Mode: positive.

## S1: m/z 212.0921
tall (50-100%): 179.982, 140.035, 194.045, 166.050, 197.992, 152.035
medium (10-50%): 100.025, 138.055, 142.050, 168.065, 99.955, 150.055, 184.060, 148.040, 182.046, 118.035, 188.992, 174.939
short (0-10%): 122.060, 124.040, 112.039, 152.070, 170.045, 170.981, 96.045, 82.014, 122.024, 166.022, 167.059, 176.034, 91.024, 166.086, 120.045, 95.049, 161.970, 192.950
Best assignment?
Ion formula C10H14NO4+; adduct and structure open. This scan alone may not settle the call. Retention 142 s.

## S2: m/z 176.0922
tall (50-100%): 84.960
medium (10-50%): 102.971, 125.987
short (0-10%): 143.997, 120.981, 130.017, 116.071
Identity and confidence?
Ion formula probably C7H14NO4+. Some main peaks are unassigned, so the spectrum may be mixed. Retention 239 s.

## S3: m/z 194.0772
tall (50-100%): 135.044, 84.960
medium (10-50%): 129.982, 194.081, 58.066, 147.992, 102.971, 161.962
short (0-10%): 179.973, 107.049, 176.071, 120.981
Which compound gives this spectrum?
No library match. Formula: undetermined. Small ions: 58.066 C3H8N+. Retention 209 s.

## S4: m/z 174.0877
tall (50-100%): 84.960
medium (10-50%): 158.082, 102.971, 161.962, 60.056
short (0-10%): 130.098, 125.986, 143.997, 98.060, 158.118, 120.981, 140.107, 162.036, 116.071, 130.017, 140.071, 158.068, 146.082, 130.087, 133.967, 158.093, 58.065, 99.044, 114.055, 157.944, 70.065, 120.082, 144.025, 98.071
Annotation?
Ion formula probably C6H12N3O3+. The call may need more than this one scan. Some main peaks are unassigned, so the spectrum may be mixed. Retention 198 s.

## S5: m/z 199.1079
tall (50-100%): 100.076 [C5H10NO+ (C4H5NO2 lost)], 74.097 [C4H12N+]
medium (10-50%): 199.108 [C9H15N2O3+ (precursor)], 84.960, 69.070 [C5H9+]
short (0-10%): 83.086 [C6H11+], 111.117 [C8H15+ (CN2O3 lost)], 181.098 [C9H13N2O2+ (H2O lost)], 180.931, 153.067, 55.055, 130.933, 72.045
Annotation?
Ion formula probably C9H15N2O3+. The call may need more than this one scan. Retention 205 s.

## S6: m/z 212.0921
tall (50-100%): 92.026 [C6H4O+•]
medium (10-50%): 94.023, 212.092 [C10H14NO4+ (precursor)], 128.003, 130.000, 84.960
short (0-10%): 188.956, 129.981, 147.992, 194.082 [C10H12NO3+ (H2O lost)], 206.967, 84.942, 82.945
Which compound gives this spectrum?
Ion formula probably C10H14NO4+. Another ion of the same compound would help confirm this. Retention 230 s.

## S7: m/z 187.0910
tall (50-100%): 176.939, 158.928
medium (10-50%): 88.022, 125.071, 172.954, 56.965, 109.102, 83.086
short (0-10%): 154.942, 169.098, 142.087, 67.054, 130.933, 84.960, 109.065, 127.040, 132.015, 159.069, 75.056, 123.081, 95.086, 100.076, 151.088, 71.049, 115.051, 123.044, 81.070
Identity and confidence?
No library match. Formula: undetermined. Small ions: 125.071 C6H9N2O+, 109.102 C8H13+, 109.065 C7H9O+, 83.086 C6H11+, 67.054 C5H7+. Retention 226 s.

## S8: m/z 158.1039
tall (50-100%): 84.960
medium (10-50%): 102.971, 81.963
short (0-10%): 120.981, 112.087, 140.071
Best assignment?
Ion formula probably C5H12N5O+. This scan alone may not settle the call. Some main peaks are unassigned, so the spectrum may be mixed. Retention 211 s.

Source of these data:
Mass spectrometer: Q Exactive
Study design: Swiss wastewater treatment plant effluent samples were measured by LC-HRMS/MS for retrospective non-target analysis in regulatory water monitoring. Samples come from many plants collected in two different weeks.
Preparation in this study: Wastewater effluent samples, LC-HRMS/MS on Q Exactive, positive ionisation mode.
Sample: material: wastewater effluent; method: positive mode LC-MS/MS Q Exactive
Study: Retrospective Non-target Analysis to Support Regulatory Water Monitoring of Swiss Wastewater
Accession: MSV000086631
